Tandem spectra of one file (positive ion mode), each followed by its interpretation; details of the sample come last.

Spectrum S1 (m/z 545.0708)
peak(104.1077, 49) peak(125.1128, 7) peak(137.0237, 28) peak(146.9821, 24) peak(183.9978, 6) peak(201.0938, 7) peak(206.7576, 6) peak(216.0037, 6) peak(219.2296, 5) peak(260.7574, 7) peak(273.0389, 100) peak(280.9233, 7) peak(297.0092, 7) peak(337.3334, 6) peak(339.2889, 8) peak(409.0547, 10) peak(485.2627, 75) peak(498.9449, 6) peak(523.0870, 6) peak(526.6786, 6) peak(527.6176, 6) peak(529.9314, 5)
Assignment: Tentative composition C28H17O12+.

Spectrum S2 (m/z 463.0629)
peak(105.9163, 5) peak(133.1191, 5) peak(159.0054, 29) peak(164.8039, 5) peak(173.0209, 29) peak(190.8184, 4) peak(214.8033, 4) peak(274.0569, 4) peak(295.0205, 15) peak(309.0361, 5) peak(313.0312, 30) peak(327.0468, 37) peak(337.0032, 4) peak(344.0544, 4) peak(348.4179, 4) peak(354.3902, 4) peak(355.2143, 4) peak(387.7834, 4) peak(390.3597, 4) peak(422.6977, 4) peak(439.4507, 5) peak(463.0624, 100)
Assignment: Ranked ion formulas (unconfirmed): C17H20O13P+ 0.33. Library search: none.

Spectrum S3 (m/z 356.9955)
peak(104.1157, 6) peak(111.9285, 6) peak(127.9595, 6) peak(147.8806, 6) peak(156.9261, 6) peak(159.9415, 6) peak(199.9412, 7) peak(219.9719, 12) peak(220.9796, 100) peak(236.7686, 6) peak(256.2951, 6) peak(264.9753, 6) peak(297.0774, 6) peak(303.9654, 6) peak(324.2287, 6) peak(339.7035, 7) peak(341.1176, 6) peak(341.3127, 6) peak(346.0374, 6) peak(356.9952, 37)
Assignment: Likely inorganic or metal-containing ion. Confidence 0.65.

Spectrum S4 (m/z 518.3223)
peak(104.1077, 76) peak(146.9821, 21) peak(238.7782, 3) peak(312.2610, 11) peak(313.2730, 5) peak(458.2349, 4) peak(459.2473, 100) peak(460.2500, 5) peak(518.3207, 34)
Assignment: A weak lead: LPC 16:0, C24H50NO7P, [M+Na]+. Confidence 0.70.

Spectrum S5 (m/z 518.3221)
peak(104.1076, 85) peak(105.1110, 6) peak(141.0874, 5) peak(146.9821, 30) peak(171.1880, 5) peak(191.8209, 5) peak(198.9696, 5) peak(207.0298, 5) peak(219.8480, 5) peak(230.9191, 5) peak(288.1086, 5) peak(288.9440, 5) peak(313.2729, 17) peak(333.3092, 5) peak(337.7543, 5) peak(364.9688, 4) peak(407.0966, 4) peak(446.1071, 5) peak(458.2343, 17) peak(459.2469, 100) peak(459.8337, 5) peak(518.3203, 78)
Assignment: A weak lead: LPC 16:0, C24H50NO7P, [M+Na]+. Confidence 0.69.

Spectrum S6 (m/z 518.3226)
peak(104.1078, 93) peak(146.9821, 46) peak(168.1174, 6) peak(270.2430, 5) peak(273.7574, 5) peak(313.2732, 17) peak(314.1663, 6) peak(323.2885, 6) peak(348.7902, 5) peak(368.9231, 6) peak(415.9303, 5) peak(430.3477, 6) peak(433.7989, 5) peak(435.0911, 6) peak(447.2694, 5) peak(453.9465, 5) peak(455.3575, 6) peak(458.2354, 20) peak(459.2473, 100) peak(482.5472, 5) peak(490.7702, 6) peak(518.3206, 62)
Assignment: A weak lead: LPC 16:0, C24H50NO7P, [M+Na]+. Confidence 0.70.

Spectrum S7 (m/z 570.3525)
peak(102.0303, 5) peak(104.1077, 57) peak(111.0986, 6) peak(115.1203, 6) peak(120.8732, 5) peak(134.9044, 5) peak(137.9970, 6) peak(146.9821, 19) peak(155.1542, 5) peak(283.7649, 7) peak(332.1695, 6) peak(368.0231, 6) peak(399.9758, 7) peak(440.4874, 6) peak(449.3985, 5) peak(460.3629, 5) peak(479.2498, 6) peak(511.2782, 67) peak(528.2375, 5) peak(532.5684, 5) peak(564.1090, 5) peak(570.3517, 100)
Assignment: A weak lead: LPC 20:2 or its isomer PC O-20:2, C28H54NO7P, [M+Na]+. Confidence 0.57.

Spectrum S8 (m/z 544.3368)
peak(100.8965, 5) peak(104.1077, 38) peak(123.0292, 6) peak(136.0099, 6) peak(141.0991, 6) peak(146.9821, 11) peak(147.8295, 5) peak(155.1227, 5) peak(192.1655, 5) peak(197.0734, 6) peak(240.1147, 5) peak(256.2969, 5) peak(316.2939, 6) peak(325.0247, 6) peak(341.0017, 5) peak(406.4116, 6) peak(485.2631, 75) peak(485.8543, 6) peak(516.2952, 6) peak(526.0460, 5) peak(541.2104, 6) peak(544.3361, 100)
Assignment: Mass differences fit C3H9N to 485.2631. Probably LPC 18:1, C26H52NO7P, as [M+Na]+. Confidence 0.74.

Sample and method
Sample origin: Bathymodiolus puteoserpentis
This injection: method: AP-MALDI imaging, DHB matrix, positive mode
Dataset: MetaboLights MTBLS805 - GNPS Spatial metabolomics of in situ, host-microbe interactions (On-tissue MALDI imaging MS/MS assay)
